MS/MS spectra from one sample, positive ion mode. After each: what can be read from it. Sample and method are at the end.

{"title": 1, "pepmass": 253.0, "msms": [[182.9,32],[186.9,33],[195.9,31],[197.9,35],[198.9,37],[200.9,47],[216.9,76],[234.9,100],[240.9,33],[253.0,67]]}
Reads as inorganic or metal-containing ion. Eluted at 49.7 min.

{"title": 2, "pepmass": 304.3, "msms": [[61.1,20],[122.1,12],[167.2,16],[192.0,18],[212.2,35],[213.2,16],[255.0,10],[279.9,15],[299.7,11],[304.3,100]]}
Tentative composition C21H38N+. A better scan would help confirm this. Eluted at 46.2 min.

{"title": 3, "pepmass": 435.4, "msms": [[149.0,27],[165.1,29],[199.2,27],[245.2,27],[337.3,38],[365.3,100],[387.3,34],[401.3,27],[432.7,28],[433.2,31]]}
Tentatively Tris(2-ethylhexyl)phosphate, CCCCC(CC)COP(=O)(OCC(CC)CCCC)OCC(CC)CCCC (C24H51O4P, [M+H]+). Eluted at 46.2 min.

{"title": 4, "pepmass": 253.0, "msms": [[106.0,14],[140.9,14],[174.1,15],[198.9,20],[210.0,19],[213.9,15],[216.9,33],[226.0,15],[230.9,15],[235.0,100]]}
Reads as inorganic or metal-containing ion. Eluted at 47.9 min.

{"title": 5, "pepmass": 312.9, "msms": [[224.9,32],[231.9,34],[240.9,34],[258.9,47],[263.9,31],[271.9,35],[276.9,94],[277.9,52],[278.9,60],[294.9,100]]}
Reads as inorganic or metal-containing ion. Eluted at 48.9 min.

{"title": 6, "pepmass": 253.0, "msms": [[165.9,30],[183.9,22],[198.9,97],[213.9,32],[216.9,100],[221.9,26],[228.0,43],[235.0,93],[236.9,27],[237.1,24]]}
Reads as inorganic or metal-containing ion. Eluted at 49.6 min.

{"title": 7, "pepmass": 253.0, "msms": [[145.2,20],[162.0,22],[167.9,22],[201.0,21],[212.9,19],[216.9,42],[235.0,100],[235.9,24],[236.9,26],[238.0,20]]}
Reads as inorganic or metal-containing ion. Eluted at 47.9 min.

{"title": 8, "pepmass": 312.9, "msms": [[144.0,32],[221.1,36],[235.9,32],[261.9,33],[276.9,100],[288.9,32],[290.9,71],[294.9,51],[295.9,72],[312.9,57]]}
Reads as inorganic or metal-containing ion. Eluted at 48.7 min.

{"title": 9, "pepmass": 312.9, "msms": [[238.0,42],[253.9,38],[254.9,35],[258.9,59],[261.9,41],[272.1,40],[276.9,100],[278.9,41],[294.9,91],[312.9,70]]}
Reads as inorganic or metal-containing ion. Eluted at 49.2 min.

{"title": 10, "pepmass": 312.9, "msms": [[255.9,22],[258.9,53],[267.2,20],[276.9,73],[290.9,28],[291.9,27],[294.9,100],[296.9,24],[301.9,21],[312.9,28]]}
Reads as inorganic or metal-containing ion. Eluted at 49.2 min.

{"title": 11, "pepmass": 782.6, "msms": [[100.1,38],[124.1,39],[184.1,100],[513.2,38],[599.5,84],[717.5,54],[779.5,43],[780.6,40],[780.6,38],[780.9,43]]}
Tentative composition C44H81NO8P+. A better scan would help confirm this. Eluted at 46.8 min.

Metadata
Organism or sample type: Mus musculus
Instrument: maXis
Material: feces
Title: Autism MIA mouse model 20140808
